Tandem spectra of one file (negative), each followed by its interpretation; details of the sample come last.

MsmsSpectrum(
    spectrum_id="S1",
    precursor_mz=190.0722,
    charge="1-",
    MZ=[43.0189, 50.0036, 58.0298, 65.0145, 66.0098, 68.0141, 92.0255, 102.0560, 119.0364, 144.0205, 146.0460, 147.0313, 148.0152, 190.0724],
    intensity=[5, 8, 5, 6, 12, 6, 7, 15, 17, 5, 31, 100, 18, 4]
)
Composition C7H12NO5-; not identified further. The spectrum may be mixed. Elutes at 297 s. Collision energy 77.

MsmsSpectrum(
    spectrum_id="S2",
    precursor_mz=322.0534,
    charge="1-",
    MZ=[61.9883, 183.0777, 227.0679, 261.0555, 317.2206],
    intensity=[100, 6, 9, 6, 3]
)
Formula candidates: C10H16N3O5S2- (score 0.15, explains 74%). The spectrum may be mixed. Elutes at 300 s. Collision energy 77.

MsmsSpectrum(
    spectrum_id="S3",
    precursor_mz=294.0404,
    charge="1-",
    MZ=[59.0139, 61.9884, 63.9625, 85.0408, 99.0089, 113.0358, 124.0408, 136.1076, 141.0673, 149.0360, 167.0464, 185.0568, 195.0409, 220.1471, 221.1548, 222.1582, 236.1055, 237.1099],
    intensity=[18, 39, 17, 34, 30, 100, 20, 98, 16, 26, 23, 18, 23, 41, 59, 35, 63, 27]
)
Small ions: 141.0673 C6H9N2O2-, 124.0408 C6H6NO2-, 113.0358 C4H5N2O2-, 99.0089 C4H3O3-, 85.0408 C3H5N2O-, 59.0139 C2H3O2-. Elutes at 301 s. Collision energy 77.

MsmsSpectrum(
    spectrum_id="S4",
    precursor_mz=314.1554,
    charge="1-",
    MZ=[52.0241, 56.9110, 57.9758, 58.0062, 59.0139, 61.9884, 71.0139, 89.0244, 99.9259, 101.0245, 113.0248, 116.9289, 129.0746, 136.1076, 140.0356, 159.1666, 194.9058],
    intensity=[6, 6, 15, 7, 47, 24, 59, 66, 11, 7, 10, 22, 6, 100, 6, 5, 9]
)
Small ions: 140.0356 C6H6NO3-, 113.0248 C5H5O3-, 101.0245 C4H5O3-, 89.0244 C3H5O3-, 71.0139 C3H3O2-, 59.0139 C2H3O2-. The spectrum may be mixed. Elutes at 305 s. Collision energy 77.

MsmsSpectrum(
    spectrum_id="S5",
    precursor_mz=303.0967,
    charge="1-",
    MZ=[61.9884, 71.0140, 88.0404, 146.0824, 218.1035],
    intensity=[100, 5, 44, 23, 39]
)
Small ions: 146.0824 C6H12NO3-, 88.0404 C3H6NO2-, 71.0140 C3H3O2-. Formula candidates: C9H20ClN2O7- (score 0.28, explains 89%). Elutes at 307 s. Collision energy 77.

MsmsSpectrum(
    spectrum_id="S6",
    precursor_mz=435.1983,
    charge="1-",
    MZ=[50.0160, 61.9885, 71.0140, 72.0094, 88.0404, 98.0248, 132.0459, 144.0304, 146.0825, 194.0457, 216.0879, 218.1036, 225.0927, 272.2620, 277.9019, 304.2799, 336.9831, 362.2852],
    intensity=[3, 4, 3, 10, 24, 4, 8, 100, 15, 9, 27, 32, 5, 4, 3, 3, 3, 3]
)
Small ions: 146.0825 C6H12NO3-, 144.0304 C5H6NO4-, 88.0404 C3H6NO2-, 72.0094 C2H2NO2-. Elutes at 310 s. Collision energy 77.

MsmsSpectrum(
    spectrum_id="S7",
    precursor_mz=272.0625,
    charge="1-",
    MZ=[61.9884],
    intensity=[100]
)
No annotation. Elutes at 311 s. Collision energy 77.

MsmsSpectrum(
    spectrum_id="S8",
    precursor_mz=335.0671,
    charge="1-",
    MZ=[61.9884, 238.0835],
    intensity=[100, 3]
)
Formula candidates: C10H15N4O7S- (score 0.62, explains 86%); C18H11N2O5- (score 0.38, explains 74%). Elutes at 320 s. Collision energy 77.

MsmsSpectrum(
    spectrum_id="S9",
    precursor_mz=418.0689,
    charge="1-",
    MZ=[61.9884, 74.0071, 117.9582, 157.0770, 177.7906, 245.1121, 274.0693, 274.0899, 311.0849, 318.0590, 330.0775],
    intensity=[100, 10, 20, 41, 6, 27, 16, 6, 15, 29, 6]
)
Small ions: 157.0770 C10H9N2-. Formula candidates: C16H15F3N3O5S- (score 0.35, explains 76%); C11H21N3O10PS- (score 0.18, explains 79%). Elutes at 327 s. Collision energy 77.

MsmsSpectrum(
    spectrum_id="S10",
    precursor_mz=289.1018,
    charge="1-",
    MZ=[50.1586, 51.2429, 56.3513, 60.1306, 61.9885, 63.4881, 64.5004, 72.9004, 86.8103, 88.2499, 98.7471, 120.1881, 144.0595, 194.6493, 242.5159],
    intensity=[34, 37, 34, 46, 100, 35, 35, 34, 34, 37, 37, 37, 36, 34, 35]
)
Ion formula probably C15H17N2O2S-. This ion alone may not settle the call. Some main peaks are unassigned, so the spectrum may be mixed. Elutes at 329 s. Collision energy 77.

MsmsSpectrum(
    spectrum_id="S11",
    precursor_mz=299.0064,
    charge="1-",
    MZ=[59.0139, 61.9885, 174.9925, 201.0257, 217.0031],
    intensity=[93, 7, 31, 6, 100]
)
Likely formula C4H10O6S ([M+CF3COO]-, ion C6H10F3O8S-). This ion alone may not settle the call. (p = 0.75). Elutes at 329 s. Collision energy 77.
Peak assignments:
217.0031 = C4H9O8S-
174.9925 = C2H7O7S-
59.0139 = C2H3O2-

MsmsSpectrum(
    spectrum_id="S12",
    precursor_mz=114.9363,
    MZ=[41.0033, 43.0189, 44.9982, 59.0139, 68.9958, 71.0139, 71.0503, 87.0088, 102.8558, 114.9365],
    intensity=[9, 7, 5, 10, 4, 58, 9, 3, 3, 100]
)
Unassigned. The spectrum may be mixed. Elutes at 331 s. Collision energy 77.

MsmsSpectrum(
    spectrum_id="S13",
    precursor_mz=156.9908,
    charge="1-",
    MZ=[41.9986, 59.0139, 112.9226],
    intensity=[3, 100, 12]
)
Losses from the precursor: H3PO4 to 59.0139. Small ions: 59.0139 C2H3O2-. Elutes at 333 s. Collision energy 77.

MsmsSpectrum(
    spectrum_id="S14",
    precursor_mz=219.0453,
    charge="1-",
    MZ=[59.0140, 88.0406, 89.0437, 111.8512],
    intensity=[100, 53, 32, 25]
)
Composition C6H14ClO6-; not identified further. What was isolated is the M+2 isotope of that ion. Elutes at 336 s. Collision energy 77.

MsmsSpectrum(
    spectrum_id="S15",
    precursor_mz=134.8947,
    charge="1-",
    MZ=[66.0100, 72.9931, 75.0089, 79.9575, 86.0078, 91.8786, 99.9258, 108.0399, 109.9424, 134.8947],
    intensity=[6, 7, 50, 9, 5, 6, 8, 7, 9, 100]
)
Not annotated. The spectrum may be mixed. Elutes at 336 s. Collision energy 77.

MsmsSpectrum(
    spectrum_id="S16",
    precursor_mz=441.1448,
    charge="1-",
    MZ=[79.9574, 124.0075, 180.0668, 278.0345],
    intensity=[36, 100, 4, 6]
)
Formula candidates: C18H25N4O7S- (score 0.39, explains 92%). Elutes at 341 s. Collision energy 77.

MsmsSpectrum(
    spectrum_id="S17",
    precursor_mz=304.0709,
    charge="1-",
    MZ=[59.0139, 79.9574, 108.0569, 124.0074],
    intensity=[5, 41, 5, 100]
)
Losses from the precursor: C6H12O6 to 124.0074. Formula candidates: C8H18NO9S- (score 0.60, explains 56%). Top candidate: [M-H]- of C8H19NO9S. If C8H18NO9S-: peaks explained: 124.0074 C2H6NO3S-, 59.0139 C2H3O2-. Elutes at 343 s. Collision energy 77.

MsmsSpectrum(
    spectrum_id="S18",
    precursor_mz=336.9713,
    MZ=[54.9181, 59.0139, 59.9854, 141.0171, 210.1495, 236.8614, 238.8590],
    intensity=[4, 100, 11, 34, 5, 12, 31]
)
Likely salt cluster ion: C6H12O10PNaK-. (p = 0.83). Elutes at 360 s. Collision energy 77.

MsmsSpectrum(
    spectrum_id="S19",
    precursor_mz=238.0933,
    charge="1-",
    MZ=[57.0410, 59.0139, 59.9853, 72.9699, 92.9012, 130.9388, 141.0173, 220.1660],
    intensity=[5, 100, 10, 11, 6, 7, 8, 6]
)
Ion formula probably C8H16NO7-. (p = 0.53). Elutes at 360 s. Collision energy 77.
Peak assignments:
59.0139 = C2H3O2-

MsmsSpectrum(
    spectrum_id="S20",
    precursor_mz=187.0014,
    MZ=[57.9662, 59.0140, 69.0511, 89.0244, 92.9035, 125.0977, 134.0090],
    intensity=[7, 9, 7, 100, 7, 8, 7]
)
Ion formula probably C3H8O7P-. (p = 0.51). Elutes at 361 s. Collision energy 77.
Peak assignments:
89.0244 = C3H5O3-
59.0140 = C2H3O2-

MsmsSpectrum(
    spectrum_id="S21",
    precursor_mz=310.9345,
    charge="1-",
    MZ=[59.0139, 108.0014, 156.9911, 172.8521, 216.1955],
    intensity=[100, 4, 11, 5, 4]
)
Likely salt cluster ion: C4H10O9PK2-. This scan alone may not settle the call. (p = 0.94). Elutes at 362 s. Collision energy 77.

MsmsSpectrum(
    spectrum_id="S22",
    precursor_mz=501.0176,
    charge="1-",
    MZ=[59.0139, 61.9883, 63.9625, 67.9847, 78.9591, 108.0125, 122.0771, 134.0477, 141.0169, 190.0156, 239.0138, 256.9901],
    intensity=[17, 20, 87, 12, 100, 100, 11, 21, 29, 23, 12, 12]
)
Small ions: 134.0477 C5H4N5-, 59.0139 C2H3O2-. Elutes at 381 s. Collision energy 77.

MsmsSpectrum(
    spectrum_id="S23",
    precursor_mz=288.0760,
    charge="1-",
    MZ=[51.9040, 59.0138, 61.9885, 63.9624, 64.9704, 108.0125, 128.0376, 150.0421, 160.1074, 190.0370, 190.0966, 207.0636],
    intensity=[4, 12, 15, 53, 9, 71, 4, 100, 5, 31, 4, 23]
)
Losses from the precursor: C6H12O6 to 108.0125. Small ions: 59.0138 C2H3O2-. Elutes at 381 s. Collision energy 77.

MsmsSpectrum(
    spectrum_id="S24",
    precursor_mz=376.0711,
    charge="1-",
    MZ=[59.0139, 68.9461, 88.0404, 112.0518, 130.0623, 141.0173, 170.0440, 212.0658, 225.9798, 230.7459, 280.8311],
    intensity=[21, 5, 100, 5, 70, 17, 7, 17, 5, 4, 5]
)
Small ions: 88.0404 C3H6NO2-, 59.0139 C2H3O2-. Elutes at 387 s. Collision energy 77.

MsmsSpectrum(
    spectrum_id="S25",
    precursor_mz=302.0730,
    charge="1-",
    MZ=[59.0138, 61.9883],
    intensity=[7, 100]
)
Small ions: 59.0138 C2H3O2-. Formula candidates: C8H16NO11- (score 0.84, explains 61%). Elutes at 400 s. Collision energy 77.

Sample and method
Source: Mus musculus
Acquired on: Thermo orbitrap exploris 240
Study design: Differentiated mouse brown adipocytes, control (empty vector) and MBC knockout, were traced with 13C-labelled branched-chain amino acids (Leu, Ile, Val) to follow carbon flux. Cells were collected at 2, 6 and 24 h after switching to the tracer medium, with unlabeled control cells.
Genotype: control (empty vector)
Treatment: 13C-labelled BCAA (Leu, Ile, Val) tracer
Time: 2 h
Material: differentiated brown adipocytes
This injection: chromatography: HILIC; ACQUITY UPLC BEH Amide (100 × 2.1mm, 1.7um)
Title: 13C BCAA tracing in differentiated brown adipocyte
